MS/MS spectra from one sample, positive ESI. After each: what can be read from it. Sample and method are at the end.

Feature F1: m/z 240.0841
# S (>20%)
87.0441 [C4H7O2+], 158.0811 [C7H12NO3+], 172.0968 [C8H14NO3+]
# M (5-20%)
73.0286 [C3H5O2+], 173.1002, 240.0839 [C9H15NNaO5+ (precursor)]
# W (<5%)
86.0603, 176.9591
Result: Tentative composition C9H15NNaO5+. Another ion of the same compound would help confirm this. Eluted at 437 s.

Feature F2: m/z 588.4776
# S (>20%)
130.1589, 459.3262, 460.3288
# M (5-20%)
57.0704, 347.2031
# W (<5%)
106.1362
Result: No formula scored well. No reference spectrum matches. Eluted at 437 s.

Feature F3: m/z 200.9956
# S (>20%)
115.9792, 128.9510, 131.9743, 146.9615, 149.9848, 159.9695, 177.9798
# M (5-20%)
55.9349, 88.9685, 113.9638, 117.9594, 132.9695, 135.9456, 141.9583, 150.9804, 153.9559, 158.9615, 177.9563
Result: Likely inorganic or metal-containing ion. Eluted at 438 s.

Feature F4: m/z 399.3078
# S (>20%)
57.0704 [C4H9+], 199.0730, 311.2935 [C20H39O2+], 399.3111 [C21H44NaO5+ (precursor)]
# M (5-20%)
80.9480, 83.0856 [C6H11+], 101.0599 [C5H9O2+], 101.0963 [C6H13O+], 315.1557
# W (<5%)
55.0548 [C4H7+], 71.0858 [C5H11+], 89.8843, 90.9767, 98.9841, 147.0648 [C6H11O4+]
Result: [M+Na]+ of C21H44O5; a weak lead is 2-[2-[2-(2-tridecoxyethoxy)ethoxy]ethoxy]ethanol, CCCCCCCCCCCCCOCCOCCOCCOCCO or something close to it. Likely class: Organooxygen compounds. Another ion of the same compound would help confirm this. Eluted at 438 s.

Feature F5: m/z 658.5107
# S (>20%)
57.0703 [C4H9+], 71.0857 [C5H11+], 85.1012 [C6H13+], 89.0598 [C4H9O2+], 133.0859 [C6H13O3+], 177.1124 [C8H17O4+]
# M (5-20%)
73.0650 [C4H9O+], 117.0910 [C6H13O2+], 267.8470
# W (<5%)
136.8725, 185.2207, 192.0843, 291.9992
Result: [M+NH4]+ of C33H68O11; a weak lead is C13-Alcohol-10-ethoxylate, CCCCCCCCCCCCCOCCOCCOCCOCCOCCOCCOCCOCCOCCOCCO or something close to it. Likely class: Organooxygen compounds. Eluted at 438 s.
Candidates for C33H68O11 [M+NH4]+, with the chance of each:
C13-Alcohol-10-ethoxylate, CCCCCCCCCCCCCOCCOCCOCCOCCOCCOCCOCCOCCOCCOCCO, p=0.38
CC(C)CCCCCCCCCCOCCOCCOCCOCCOCCOCCOCCOCCOCCOCCO, p=0.04
none of these, p=0.58

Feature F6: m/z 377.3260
# S (>20%)
57.0704 [C4H9+], 71.0858 [C5H11+], 89.0597, 133.0860, 195.1226 [C8H19O5+]
# M (5-20%)
80.9479, 85.0648 [C5H9O+], 85.1014 [C6H13+], 85.1153, 90.9766, 130.1149, 281.0435, 336.1200
# W (<5%)
65.9820
Result: [M+H]+ of C21H44O5; a weak lead is 2-[2-[2-(2-tridecoxyethoxy)ethoxy]ethoxy]ethanol, CCCCCCCCCCCCCOCCOCCOCCOCCO or something close to it. Likely class: Organooxygen compounds. Eluted at 439 s.
Candidates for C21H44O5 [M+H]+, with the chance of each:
2-[2-[2-(2-tridecoxyethoxy)ethoxy]ethoxy]ethanol, CCCCCCCCCCCCCOCCOCCOCCOCCO, p=0.56
none of these, p=0.44

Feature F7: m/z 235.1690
# S (>20%)
57.0703 [C4H9+], 179.1068 [C11H15O2+], 235.1691 [C15H23O2+ (precursor)]
# M (5-20%)
73.0289 [C3H5O2+], 90.9767, 152.9475, 170.9439, 170.9577
# W (<5%)
53.9977, 57.9531, 149.8516, 153.9486
Result: Tentatively 3,5-Ditert-butyl-4-hydroxybenzaldehyde, CC(C)(C)c1cc(C=O)cc(C(C)(C)C)c1O (C15H22O2, [M+H]+). This scan alone may not settle the call. Eluted at 440 s.
Candidates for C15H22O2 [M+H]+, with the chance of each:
3,5-Ditert-butyl-4-hydroxybenzaldehyde, CC(C)(C)c1cc(C=O)cc(C(C)(C)C)c1O, p=0.56
3,5-Di-tert-butylsalicylaldehyde, CC(C)(C)c1cc(C=O)c(O)c(C(C)(C)C)c1, p=0.18
3,6-ditert-butyl-2-hydroxybenzaldehyde, CC(C)(C)c1ccc(C(C)(C)C)c(C=O)c1O, p=0.03
none of these, p=0.23

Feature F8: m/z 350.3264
# S (>20%)
89.0597, 151.0965 [C6H15O4+]
# M (5-20%)
57.0703 [C4H9+], 71.0858 [C5H11+], 85.1013 [C6H13+], 90.9765, 107.0705 [C4H11O3+], 133.0855
# W (<5%)
66.0909, 73.0288 [C3H5O2+], 80.9479, 95.0852, 152.1006, 180.0586, 335.1148, 343.4005
Result: [M+NH4]+ of C19H40O4; a weak lead is 2-[2-(2-tridecoxyethoxy)ethoxy]ethanol, CCCCCCCCCCCCCOCCOCCOCCO or something close to it. Likely class: Organooxygen compounds. Eluted at 440 s.
Candidates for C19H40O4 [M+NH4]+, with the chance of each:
2-[2-(2-tridecoxyethoxy)ethoxy]ethanol, CCCCCCCCCCCCCOCCOCCOCCO, p=0.57
2-[2-[2-(11-methyldodecoxy)ethoxy]ethoxy]ethanol, CC(C)CCCCCCCCCCOCCOCCOCCO, p=0.07
none of these, p=0.36

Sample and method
Instrument: Q Exactive
Preparation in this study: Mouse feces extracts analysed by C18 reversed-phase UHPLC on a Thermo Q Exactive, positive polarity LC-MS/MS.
Run type: standard
Title: SEED - Fpr1
Accession: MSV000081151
